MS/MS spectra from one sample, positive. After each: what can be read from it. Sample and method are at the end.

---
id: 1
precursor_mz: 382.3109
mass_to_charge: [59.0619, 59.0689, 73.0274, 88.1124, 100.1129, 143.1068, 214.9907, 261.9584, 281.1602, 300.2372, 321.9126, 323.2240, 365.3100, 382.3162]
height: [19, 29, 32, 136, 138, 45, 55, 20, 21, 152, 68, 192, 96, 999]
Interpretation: By mass alone: 143.1068 C8H15O2+, 100.1129 C6H14N+, 88.1124 C5H14N+. tR 3.0 min.

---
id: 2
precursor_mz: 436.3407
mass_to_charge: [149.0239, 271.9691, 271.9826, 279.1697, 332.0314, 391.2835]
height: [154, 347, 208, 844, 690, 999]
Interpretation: Tentative composition C26H46NO4+. tR 2.8 min.

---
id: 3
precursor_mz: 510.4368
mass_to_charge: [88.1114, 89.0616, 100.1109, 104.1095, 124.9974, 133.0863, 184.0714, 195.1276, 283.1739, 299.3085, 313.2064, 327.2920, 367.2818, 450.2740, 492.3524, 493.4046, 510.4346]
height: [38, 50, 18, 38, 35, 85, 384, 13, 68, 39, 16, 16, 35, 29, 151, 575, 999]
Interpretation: By mass alone: 133.0863 C6H13O3+, 88.1114 C5H14N+. tR 3.0 min.

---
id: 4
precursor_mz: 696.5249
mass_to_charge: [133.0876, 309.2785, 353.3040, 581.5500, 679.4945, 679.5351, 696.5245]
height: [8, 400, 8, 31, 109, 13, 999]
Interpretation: [M+NH4]+ of C36H70O11; a weak lead is CCCCCCCCC=CCCCCCCCC(=O)OCCOCCOCCOCCOCCOCCOCCOCCOCCO or something close to it. (p = 0.63). tR 2.8 min.
Peak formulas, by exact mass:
  309.2785 = C20H37O2+
  696.5245 = C36H74NO11+ (precursor)
Possible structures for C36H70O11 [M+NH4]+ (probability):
  CCCCCCCCC=CCCCCCCCC(=O)OCCOCCOCCOCCOCCOCCOCCOCCOCCO, p=63%
  something else, p=37%

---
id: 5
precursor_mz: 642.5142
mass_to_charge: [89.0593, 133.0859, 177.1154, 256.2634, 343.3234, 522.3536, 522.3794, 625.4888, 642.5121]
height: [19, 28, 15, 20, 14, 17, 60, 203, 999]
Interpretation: [M+NH4]+ of C33H68O10; a weak lead is CCCCCCCCCCCCCCCOCCOCCOCCOCCOCCOCCOCCOCCOCCO or something close to it. (p = 0.60). tR 2.8 min.
Peak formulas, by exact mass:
  89.0593 = C4H9O2+
  133.0859 = C6H13O3+
  256.2634 = C16H34NO+
  625.4888 = C33H69O10+
  642.5121 = C33H72NO10+ (precursor)
Possible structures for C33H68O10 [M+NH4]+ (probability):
  CCCCCCCCCCCCCCCOCCOCCOCCOCCOCCOCCOCCOCCOCCO, p=60%
  something else, p=40%

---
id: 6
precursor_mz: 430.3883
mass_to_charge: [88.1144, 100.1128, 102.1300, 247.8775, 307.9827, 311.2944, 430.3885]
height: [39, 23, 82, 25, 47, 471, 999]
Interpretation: Tentative composition C25H52NO4+. (p = 0.72). tR 2.8 min.
Peak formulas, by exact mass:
  100.1128 = C6H14N+
  311.2944 = C20H39O2+
  430.3885 = C25H52NO4+ (precursor)

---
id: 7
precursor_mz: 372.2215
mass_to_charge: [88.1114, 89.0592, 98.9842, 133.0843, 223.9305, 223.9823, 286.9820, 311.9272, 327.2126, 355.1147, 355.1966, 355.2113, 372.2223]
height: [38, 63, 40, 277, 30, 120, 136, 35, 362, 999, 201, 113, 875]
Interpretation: Precursor loses NH3 to 355.1966. By mass alone: 89.0592 C4H9O2+. tR 2.8 min.

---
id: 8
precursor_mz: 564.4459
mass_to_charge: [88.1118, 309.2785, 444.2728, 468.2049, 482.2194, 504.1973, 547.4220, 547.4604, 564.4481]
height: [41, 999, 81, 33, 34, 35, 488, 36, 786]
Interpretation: Likely CCCCCCCCC=CCCCCCCCC(=O)OCCOCCOCCOCCOCCOCCO or a close isomer (C30H58O8, [M+NH4]+). Class: Fatty Acyls. (p = 0.72). tR 3.0 min.
Peak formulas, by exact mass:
  309.2785 = C20H37O2+
  547.4220 = C30H59O8+
  564.4481 = C30H62NO8+ (precursor)
Possible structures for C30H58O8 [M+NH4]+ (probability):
  CCCCCCCCC=CCCCCCCCC(=O)OCCOCCOCCOCCOCCOCCO, p=72%
  something else, p=28%

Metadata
Organism or sample type: Homo sapiens
Method: QTOF positive mode
Treatment: one hour after acute exercise
Material: subcutaneous adipose tissue
Data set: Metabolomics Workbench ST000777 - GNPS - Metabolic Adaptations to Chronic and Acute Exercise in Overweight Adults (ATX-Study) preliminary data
